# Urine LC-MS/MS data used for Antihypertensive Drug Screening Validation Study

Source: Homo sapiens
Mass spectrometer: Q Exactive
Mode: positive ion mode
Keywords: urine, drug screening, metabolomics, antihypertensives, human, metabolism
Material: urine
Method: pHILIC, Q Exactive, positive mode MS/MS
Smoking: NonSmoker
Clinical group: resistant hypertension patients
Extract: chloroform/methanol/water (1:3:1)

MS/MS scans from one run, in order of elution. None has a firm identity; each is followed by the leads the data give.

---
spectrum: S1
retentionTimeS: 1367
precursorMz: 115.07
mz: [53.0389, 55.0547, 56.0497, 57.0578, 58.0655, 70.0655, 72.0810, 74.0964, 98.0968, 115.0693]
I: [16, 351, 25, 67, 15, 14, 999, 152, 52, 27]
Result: Unknown.

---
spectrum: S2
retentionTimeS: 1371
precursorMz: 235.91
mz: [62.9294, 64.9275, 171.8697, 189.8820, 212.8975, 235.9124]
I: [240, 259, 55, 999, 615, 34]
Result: Likely inorganic or metal-containing ion.

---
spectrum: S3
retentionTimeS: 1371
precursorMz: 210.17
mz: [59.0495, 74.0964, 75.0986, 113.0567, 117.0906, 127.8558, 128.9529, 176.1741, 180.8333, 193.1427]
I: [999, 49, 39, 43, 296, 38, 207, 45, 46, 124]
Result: Unknown.

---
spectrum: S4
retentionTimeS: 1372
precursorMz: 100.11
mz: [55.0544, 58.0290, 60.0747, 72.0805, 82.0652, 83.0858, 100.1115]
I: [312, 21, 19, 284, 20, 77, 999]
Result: Low-mass fragments fit 72.0805 C4H10N+.

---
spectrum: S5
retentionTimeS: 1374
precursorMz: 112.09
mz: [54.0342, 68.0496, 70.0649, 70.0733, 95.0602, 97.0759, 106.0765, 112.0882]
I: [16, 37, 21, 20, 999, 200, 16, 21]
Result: Not annotated.

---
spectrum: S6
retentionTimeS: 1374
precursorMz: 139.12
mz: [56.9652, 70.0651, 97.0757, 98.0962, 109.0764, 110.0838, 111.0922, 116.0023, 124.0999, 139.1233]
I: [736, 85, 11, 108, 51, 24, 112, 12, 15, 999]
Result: Not annotated.

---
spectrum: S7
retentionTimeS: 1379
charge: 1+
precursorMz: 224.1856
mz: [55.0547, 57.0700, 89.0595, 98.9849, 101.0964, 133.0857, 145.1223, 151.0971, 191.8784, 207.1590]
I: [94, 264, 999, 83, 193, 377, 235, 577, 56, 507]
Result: Unknown.

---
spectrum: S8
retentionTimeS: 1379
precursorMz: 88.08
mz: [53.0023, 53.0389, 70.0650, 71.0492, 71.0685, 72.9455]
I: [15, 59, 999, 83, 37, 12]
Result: Unassigned.

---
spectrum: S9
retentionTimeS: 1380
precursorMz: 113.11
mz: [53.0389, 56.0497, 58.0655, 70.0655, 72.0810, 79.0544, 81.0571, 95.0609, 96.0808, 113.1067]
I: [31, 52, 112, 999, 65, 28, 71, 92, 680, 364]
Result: No confident match or formula.

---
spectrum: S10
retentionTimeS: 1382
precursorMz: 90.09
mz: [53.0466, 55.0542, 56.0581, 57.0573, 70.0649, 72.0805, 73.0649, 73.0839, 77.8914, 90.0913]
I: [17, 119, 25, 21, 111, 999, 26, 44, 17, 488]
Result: Low-mass fragments fit 72.0805 C4H10N+.

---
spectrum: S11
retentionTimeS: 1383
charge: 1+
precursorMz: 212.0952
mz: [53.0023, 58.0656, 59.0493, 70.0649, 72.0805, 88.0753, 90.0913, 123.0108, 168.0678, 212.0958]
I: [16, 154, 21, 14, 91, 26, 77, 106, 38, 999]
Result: Low-mass fragments fit 90.0913 C4H12NO+, 88.0753 C4H10NO+, 72.0805 C4H10N+, 70.0649 C4H8N+, 59.0493 C3H7O+, 58.0656 C3H8N+.

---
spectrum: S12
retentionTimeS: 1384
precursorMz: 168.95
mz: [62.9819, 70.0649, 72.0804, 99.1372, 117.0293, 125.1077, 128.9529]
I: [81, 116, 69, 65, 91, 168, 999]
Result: Unassigned.

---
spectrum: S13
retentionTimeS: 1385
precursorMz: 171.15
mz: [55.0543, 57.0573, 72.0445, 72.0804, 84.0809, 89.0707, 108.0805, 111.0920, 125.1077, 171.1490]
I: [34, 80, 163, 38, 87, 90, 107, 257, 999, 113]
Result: Low-mass fragments fit 125.1077 C7H13N2+, 111.0920 C6H11N2+, 89.0707 C3H9N2O+, 84.0809 C5H10N+, 72.0445 C3H6NO+.

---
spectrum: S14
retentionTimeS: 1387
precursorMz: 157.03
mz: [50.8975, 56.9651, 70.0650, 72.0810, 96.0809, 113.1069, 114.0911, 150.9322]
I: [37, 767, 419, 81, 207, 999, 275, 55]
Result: Unknown.

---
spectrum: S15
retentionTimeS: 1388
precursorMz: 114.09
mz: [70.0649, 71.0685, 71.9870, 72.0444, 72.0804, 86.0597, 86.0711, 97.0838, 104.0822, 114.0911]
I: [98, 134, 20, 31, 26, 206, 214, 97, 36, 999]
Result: Low-mass fragments fit 86.0711 C3H8N3+, 86.0597 C4H8NO+, 72.0804 C4H10N+, 72.0444 C3H6NO+, 70.0649 C4H8N+. Commonly read as 70.0649 (proline immonium), though other structures fit.

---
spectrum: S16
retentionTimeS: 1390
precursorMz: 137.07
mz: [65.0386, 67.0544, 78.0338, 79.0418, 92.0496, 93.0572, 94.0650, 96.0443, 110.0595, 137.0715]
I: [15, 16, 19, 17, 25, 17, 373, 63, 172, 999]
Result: Low-mass fragments fit 96.0443 C5H6NO+, 94.0650 C6H8N+, 92.0496 C6H6N+, 78.0338 C5H4N+.

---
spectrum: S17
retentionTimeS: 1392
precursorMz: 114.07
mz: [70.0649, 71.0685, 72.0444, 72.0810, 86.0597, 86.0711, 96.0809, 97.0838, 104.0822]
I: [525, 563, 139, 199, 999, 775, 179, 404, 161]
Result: Not annotated.

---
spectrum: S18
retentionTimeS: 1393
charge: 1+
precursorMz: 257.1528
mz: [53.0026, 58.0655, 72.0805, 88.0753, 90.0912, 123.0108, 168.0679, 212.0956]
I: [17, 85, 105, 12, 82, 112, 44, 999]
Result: Low-mass fragments fit 90.0912 C4H12NO+, 72.0805 C4H10N+, 58.0655 C3H8N+.

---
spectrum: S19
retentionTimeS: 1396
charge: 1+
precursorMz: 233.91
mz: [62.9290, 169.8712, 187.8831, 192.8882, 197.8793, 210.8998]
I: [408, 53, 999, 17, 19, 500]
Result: Likely inorganic or metal-containing ion.

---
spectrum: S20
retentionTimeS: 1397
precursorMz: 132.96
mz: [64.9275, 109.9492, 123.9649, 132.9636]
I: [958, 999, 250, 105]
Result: Likely inorganic or metal-containing ion.

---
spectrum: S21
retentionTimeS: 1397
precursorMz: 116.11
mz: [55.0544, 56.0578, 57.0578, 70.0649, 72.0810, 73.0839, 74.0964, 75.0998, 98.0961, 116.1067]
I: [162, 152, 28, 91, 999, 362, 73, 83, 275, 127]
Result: No confident match or formula.

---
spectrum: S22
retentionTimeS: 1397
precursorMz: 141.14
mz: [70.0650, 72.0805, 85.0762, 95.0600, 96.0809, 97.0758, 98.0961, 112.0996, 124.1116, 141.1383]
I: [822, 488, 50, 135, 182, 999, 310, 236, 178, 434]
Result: Low-mass fragments fit 124.1116 C8H14N+, 98.0961 C6H12N+, 97.0758 C5H9N2+, 96.0809 C6H10N+, 85.0762 C4H9N2+, 72.0805 C4H10N+, 70.0650 C4H8N+. Commonly read as 70.0650 (proline immonium), though other structures fit.

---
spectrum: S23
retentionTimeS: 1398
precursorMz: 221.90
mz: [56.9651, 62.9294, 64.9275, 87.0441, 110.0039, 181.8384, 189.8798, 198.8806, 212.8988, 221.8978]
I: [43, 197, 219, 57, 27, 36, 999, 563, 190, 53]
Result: Likely inorganic or metal-containing ion.

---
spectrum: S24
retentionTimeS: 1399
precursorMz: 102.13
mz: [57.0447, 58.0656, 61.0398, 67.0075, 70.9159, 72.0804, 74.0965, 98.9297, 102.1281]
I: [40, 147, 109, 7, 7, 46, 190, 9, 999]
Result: Low-mass fragments fit 58.0656 C3H8N+.

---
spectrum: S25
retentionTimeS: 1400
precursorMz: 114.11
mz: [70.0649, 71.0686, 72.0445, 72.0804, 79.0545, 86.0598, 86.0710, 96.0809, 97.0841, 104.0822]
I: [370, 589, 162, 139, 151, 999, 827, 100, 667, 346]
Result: No confident match or formula.

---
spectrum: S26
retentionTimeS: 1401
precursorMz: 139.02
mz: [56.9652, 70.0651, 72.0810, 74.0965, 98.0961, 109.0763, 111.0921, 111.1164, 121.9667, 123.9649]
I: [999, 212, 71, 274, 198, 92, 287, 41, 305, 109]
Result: No confident match or formula.

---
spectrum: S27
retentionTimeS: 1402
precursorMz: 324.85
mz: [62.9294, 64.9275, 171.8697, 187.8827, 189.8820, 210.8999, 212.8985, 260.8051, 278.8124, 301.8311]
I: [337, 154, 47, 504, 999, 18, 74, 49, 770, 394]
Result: Likely inorganic or metal-containing ion.

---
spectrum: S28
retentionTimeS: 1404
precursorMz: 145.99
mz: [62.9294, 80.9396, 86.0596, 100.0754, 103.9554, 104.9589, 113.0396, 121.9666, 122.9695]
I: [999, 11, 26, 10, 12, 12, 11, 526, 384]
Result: Likely inorganic or metal-containing ion.

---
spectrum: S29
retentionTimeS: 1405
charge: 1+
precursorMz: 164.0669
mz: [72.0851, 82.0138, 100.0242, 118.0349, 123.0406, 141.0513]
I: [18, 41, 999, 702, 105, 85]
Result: Reads as magnesium adduct ion (MgC6H10N3O+).

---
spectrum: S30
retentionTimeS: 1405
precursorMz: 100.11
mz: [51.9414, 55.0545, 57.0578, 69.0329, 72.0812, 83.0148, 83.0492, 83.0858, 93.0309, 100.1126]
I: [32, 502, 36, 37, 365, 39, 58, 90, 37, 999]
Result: Unknown.
